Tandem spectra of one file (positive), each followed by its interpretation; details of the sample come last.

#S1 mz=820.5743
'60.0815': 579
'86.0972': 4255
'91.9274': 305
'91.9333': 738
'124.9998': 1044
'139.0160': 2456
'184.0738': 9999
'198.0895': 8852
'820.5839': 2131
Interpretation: Small ions: 86.0972 C5H12N+, 60.0815 C3H10N+. Observed at 12.0 min.

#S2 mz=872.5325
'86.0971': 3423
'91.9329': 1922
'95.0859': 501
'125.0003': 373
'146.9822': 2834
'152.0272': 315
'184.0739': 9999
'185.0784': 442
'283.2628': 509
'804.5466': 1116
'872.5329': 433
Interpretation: Small ions: 95.0859 C7H11+, 86.0971 C5H12N+. Observed at 12.0 min.

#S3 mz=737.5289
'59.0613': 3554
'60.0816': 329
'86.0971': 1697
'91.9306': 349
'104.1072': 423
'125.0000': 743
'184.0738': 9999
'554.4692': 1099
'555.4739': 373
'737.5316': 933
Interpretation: Small ions: 86.0971 C5H12N+, 59.0613 C2H7N2+. Observed at 12.1 min.

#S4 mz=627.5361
'57.0708': 3230 C4H9+
'67.0551': 3369 C5H7+
'69.0707': 1473 C5H9+
'71.0863': 3503 C5H11+
'73.0293': 1069 C3H5O2+
'79.0550': 2607 C6H7+
'81.0707': 3737 C6H9+
'83.0863': 1625 C6H11+
'85.1019': 2054 C6H13+
'89.0606': 1234
'91.0549': 4150 C7H7+
'91.9335': 976
'93.0705': 2374 C7H9+
'95.0863': 4462 C7H11+
'97.1017': 1019 C7H13+
'105.0705': 2315 C8H9+
'109.1019': 2019 C8H13+
'119.0859': 1863 C9H11+
'133.1017': 1404 C10H13+
'341.3057': 6083 C21H41O3+
'342.3090': 1149
'627.5362': 9999 C41H71O4+ (precursor)
Interpretation: Best ion formula, uncertain: C41H71O4+. Observed at 12.1 min.

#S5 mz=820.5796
'60.0815': 655 C3H10N+
'86.0972': 2379 C5H12N+
'125.0002': 1294
'139.0159': 488
'184.0738': 9999
'198.0896': 2590
'820.5734': 1073
Interpretation: Best ion formula, uncertain: C45H84NNaO8P+. Another ion of the same compound would help confirm this. Observed at 12.2 min.

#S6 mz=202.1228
'173.0836': 146
'174.0918': 4255 C11H12NO+
'175.0953': 339
'202.1231': 9999 C13H16NO+ (precursor)
Interpretation: Tentatively 6-ethoxy-2,4-dimethylquinoline, CCOc1ccc2nc(C)cc(C)c2c1 (C13H15NO, [M+H]+). Observed at 12.2 min.
Candidates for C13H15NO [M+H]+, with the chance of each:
  6-ethoxy-2,4-dimethylquinoline, CCOc1ccc2nc(C)cc(C)c2c1: 0.67
  not listed: 0.33

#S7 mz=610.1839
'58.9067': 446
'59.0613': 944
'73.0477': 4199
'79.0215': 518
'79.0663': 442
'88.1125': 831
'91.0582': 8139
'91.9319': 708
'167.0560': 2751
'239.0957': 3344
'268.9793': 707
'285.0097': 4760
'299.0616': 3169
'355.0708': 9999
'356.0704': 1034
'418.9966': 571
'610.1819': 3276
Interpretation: Likely siloxane background ion. Observed at 12.2 min.

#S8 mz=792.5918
'60.0817': 352
'86.0972': 2145 C5H12N+
'125.0002': 1081 C2H6O4P+
'146.9821': 415
'184.0737': 9999 C5H15NO4P+
'185.0775': 347
'542.4924': 649
'725.5580': 886
'792.5879': 746 C46H83NO7P+ (precursor)
Interpretation: Probably PC O-38:6, C46H82NO7P, as [M+H]+. Observed at 12.2 min.

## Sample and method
MS platform: Q-Exactive
Preparation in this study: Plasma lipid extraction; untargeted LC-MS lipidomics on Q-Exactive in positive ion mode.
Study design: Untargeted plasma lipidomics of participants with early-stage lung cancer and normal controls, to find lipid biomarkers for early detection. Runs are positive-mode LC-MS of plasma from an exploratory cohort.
Run type: pooled QC
Dataset: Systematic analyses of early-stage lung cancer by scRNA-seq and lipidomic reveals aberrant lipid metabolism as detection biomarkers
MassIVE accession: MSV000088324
